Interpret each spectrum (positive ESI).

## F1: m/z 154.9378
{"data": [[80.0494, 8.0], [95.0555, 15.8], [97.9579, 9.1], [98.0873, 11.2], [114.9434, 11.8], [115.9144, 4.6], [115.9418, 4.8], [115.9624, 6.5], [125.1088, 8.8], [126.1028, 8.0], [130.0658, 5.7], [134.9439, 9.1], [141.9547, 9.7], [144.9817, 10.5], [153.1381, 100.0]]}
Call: No confident match or formula. tR 4.1 min.

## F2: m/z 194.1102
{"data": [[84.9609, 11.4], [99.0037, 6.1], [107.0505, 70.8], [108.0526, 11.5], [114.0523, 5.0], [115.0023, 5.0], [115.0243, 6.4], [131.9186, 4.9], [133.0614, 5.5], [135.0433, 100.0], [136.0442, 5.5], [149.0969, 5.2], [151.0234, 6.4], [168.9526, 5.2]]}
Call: No annotation. tR 5.3 min.

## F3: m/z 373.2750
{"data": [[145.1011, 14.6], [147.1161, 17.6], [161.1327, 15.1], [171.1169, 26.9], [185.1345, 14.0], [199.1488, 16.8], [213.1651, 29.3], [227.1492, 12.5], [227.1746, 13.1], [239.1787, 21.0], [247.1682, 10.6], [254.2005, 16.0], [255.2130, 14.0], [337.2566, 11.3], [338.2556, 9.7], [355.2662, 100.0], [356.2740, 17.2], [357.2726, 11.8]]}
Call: Ion formula C24H37O3+; adduct and structure open. tR 4.9 min.

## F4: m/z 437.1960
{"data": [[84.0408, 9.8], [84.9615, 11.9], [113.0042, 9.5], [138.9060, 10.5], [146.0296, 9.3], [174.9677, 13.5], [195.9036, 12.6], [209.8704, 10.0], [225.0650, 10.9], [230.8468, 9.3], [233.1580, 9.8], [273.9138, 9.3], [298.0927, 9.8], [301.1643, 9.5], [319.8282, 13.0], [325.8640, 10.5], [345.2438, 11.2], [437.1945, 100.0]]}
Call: Tentative composition C24H30NaO6+. A better scan would help confirm this. tR 5.5 min.

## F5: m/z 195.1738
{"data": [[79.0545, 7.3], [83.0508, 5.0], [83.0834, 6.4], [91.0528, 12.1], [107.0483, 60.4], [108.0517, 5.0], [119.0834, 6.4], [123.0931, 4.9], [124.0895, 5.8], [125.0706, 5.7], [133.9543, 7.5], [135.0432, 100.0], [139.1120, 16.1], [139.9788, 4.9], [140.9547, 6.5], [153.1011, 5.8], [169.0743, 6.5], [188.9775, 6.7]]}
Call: Tentative composition C13H23O+. A better scan would help confirm this. Some main peaks are unassigned, so the spectrum may be mixed. tR 6.2 min.

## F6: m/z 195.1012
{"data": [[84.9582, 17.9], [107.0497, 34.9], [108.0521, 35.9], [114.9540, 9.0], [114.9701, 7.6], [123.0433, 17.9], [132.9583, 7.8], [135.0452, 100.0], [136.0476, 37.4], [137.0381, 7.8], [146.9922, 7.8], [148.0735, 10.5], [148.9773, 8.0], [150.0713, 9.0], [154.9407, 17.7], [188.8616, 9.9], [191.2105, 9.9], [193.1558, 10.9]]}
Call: Tentative composition C11H15O3+. tR 4.5 min.

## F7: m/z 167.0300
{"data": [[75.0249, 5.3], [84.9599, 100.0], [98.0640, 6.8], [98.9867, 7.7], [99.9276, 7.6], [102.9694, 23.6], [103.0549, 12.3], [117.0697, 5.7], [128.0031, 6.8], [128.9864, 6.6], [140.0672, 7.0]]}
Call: Likely inorganic or metal-containing ion. A better scan would help confirm this. Estimated probability 0.57. tR 4.6 min.

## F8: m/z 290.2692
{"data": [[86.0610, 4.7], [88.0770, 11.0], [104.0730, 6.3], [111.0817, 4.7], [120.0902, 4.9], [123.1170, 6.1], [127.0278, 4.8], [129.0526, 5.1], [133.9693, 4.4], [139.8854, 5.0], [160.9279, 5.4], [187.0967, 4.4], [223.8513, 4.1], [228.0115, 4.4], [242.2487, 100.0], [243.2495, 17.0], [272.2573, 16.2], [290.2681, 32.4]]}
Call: Ion formula C16H36NO3+; adduct and structure open. A better scan would help confirm this. Estimated probability 0.93. tR 4.5 min.
Annotated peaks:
- 290.2681 = precursor
- 272.2573 = C16H34NO2+ (loss of H2O)
- 242.2487 = C15H32NO+ (loss of CH4O2)
- 123.1170 = C9H15+
- 86.0610 = C4H8NO+

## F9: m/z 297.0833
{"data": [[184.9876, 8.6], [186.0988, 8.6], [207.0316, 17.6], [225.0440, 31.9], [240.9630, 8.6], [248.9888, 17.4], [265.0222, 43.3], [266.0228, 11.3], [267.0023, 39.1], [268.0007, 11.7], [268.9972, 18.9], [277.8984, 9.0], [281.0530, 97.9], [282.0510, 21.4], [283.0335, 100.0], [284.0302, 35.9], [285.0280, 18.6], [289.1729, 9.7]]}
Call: Likely siloxane background ion. A better scan would help confirm this. Estimated probability 0.91. tR 6.0 min.

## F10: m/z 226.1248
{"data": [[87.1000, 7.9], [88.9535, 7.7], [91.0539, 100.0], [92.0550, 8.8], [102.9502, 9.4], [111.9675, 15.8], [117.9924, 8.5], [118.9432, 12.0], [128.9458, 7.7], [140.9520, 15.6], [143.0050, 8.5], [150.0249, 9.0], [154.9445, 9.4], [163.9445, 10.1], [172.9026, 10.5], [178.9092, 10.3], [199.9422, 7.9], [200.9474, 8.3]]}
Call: Small ions: 91.0539 C7H7+. Often a marker: 91.0539 (benzyl or tropylium); isomers are possible. tR 4.9 min.

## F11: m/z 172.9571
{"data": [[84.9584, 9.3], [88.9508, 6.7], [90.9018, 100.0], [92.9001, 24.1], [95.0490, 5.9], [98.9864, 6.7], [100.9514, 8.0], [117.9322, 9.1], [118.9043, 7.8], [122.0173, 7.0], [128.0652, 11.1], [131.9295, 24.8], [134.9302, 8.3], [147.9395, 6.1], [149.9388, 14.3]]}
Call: Likely inorganic or metal-containing ion. Estimated probability 0.80. tR 4.0 min.

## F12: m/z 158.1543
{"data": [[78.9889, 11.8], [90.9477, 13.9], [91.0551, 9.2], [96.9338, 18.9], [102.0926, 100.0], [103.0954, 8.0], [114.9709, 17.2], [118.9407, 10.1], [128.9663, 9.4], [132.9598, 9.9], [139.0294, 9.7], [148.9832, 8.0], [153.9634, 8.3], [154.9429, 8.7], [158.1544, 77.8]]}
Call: Tentative composition C9H20NO+. A better scan would help confirm this. tR 4.5 min.

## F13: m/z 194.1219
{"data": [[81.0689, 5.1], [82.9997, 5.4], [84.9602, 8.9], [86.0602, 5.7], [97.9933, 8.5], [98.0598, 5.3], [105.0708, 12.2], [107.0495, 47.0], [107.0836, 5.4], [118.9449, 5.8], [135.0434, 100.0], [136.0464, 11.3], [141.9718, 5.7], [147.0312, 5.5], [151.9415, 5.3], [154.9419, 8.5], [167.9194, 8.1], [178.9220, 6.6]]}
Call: Unassigned. tR 5.7 min.

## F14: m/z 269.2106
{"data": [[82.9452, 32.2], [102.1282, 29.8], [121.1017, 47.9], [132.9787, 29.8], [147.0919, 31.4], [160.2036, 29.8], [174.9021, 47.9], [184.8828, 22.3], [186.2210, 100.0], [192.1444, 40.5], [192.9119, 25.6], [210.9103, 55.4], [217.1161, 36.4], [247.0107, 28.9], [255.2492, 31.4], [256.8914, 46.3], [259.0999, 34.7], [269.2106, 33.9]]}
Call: Small ions: 121.1017 C9H13+, 102.1282 C6H16N+. tR 6.3 min.

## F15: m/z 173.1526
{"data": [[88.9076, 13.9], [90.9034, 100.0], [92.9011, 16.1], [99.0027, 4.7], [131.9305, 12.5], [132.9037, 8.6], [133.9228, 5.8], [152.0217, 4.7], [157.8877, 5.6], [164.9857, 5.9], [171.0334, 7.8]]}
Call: Ion C10H21O2+, likely [M+H]+ of C10H20O2; structure open. Some main peaks are unassigned, so the spectrum may be mixed. tR 5.9 min.

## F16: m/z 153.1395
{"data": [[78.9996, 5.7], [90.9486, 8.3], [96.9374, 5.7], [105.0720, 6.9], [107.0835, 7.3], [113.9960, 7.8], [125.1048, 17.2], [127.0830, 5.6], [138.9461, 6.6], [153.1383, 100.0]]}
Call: Tentative composition C9H17N2+. A better scan would help confirm this. tR 4.1 min.

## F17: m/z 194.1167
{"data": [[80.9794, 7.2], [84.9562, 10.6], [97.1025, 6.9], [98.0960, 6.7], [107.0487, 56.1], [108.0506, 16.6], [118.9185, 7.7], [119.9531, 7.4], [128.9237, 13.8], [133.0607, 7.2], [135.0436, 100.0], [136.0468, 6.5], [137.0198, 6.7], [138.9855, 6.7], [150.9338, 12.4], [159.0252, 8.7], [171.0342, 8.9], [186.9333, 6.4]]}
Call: Tentative composition C11H16NO2+. Estimated probability 0.57. tR 4.7 min.
Annotated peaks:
- 135.0436 = C8H7O2+ (loss of C3H9N)
- 107.0487 = C7H7O+ (loss of C4H9NO)
- 98.0960 = C6H12N+ (loss of C5H4O2)

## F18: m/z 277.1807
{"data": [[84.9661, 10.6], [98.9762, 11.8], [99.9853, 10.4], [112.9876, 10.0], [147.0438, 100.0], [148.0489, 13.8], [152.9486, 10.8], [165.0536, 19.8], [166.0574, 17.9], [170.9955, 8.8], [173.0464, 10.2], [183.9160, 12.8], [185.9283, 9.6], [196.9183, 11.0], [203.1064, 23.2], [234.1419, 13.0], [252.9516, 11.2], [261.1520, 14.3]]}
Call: Tentative composition C17H25O3+. Some main peaks are unassigned, so the spectrum may be mixed. tR 6.1 min.

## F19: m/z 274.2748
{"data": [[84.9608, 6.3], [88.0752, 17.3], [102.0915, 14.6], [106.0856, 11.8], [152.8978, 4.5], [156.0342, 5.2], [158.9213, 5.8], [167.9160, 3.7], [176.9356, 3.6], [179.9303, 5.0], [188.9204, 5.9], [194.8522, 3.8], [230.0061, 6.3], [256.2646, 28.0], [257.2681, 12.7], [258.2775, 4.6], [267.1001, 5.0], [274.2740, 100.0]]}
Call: Ion formula C16H36NO2+; adduct and structure open. tR 4.4 min.

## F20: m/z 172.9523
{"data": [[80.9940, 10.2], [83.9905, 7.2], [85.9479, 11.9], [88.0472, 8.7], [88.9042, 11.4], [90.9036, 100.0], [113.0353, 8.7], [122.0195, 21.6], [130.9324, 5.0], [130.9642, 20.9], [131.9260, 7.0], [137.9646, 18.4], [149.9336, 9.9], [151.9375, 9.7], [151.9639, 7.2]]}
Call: Likely inorganic or metal-containing ion. Estimated probability 0.65. tR 4.9 min.

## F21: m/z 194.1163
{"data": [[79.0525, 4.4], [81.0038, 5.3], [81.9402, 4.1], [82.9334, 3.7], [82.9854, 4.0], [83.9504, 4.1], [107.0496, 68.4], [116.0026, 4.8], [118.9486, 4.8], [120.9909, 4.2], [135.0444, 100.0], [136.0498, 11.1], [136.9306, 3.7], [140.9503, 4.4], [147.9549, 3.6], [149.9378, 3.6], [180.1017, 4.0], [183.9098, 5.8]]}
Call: Ion formula C11H16NO2+; adduct and structure open. A better scan would help confirm this. Estimated probability 0.96. tR 5.2 min.
Annotated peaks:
- 180.1017 = C10H14NO2+ (loss of CH2)
- 135.0444 = C8H7O2+ (loss of C3H9N)
- 107.0496 = C7H7O+ (loss of C4H9NO)

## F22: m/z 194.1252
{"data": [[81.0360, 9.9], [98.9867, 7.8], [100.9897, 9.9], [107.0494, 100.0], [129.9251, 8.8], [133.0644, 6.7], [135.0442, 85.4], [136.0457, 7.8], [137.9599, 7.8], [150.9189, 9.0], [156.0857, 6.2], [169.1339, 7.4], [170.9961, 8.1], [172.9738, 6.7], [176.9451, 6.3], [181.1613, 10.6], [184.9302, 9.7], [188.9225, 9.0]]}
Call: No annotation. tR 5.0 min.

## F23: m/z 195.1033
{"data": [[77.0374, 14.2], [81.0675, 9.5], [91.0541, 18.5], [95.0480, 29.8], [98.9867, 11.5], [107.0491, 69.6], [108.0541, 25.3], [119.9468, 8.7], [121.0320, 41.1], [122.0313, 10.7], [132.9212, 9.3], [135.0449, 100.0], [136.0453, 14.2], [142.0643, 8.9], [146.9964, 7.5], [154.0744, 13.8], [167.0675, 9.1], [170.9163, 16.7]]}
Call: Small ions: 142.0643 C10H8N+, 91.0541 C7H7+. Often a marker: 91.0541 (benzyl or tropylium); isomers are possible. tR 5.5 min.

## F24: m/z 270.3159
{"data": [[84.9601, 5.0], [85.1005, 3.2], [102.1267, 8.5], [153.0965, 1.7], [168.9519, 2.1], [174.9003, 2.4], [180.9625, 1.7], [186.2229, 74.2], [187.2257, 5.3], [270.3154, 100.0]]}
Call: Ion formula C18H40N+; adduct and structure open. A better scan would help confirm this. tR 5.2 min.

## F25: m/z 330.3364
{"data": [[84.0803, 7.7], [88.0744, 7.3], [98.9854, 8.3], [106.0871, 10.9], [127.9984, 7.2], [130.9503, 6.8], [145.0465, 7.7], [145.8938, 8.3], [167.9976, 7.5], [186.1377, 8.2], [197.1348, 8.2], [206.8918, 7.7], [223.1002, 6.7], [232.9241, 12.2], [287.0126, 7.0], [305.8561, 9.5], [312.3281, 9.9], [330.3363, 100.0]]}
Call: Tentative composition C20H44NO2+. tR 5.8 min.

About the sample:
MS platform: maXis
Method: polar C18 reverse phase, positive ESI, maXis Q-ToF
Run type: blank
Project: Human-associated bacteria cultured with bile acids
